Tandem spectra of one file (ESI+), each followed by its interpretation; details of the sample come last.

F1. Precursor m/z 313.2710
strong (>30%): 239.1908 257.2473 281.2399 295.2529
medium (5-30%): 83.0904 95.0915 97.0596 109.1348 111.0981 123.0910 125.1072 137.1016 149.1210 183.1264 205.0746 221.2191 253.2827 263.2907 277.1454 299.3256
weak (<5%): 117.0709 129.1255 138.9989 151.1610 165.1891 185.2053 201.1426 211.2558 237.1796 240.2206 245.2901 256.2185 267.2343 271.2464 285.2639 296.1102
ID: Best ion formula, uncertain: C19H37O3+. Much of the strong signal is not assigned to this ion. Retention time: 2355 s.

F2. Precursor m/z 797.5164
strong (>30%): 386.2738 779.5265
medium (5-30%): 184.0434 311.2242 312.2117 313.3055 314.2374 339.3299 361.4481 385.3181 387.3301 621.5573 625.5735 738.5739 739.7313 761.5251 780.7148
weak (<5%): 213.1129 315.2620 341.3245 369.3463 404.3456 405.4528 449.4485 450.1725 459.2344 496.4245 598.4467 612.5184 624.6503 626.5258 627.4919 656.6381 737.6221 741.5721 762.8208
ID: Best ion formula, uncertain: C44H76O10P+. What was isolated is the M+2 isotope of that ion. Retention time: 2356 s.

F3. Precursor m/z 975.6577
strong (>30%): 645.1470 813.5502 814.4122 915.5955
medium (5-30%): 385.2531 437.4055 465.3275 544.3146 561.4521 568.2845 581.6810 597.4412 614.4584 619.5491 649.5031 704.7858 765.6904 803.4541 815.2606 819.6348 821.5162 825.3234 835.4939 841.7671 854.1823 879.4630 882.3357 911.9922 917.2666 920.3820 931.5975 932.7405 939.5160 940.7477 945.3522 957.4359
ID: Best ion formula, uncertain: C58H91N2O10+. This ion alone may not settle the call. Retention time: 2357 s.

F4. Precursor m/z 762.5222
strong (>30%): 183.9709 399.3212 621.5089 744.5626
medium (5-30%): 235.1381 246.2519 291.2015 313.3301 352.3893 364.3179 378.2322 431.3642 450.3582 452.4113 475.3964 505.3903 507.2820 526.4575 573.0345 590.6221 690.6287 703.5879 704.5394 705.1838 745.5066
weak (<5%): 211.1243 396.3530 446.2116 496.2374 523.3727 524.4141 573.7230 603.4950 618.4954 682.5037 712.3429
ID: Best ion formula, uncertain: C40H77NO10P+. This ion alone may not settle the call. Retention time: 2359 s.

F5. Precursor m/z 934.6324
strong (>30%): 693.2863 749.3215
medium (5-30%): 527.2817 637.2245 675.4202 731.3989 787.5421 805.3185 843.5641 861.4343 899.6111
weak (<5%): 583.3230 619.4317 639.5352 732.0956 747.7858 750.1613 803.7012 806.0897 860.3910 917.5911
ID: Best ion formula, uncertain: C56H88NO10+. A better scan would help confirm this. Much of the strong signal is not assigned to this ion. Retention time: 2360 s.

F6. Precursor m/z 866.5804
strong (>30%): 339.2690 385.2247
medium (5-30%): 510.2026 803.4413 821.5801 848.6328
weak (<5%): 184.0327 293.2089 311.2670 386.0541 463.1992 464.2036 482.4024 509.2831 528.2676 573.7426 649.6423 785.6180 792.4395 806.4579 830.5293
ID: Best ion formula, uncertain: C48H85NO10P+. A better scan would help confirm this. Retention time: 2367 s.

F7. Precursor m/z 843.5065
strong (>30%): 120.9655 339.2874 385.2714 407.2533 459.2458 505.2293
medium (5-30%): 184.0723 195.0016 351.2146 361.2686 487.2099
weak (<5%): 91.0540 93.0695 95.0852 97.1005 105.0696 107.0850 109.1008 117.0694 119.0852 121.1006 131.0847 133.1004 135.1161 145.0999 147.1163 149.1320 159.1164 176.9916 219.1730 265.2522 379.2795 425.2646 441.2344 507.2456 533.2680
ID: Best ion formula, uncertain: C46H77NaO10P+. Retention time: 2369 s.
Peak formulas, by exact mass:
195.0016 = C3H9NaO6P+
339.2874 = C21H39O3+
351.2146 = C20H31O5+
361.2686 = C21H38NaO3+
385.2714 = C25H37O3+
505.2293 = C25H39NaO7P+

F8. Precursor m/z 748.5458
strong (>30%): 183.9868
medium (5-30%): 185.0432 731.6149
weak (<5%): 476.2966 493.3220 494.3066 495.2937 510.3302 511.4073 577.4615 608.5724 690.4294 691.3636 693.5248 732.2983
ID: Tentative formulas, best first: C40H79NO9P+ (score 0.12, explains 70%). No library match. Retention time: 2371 s.

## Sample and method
Sample origin: Mus musculus
Strain: C57BL/6J
Method: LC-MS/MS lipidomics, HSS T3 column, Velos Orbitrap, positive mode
Material: lung
Study: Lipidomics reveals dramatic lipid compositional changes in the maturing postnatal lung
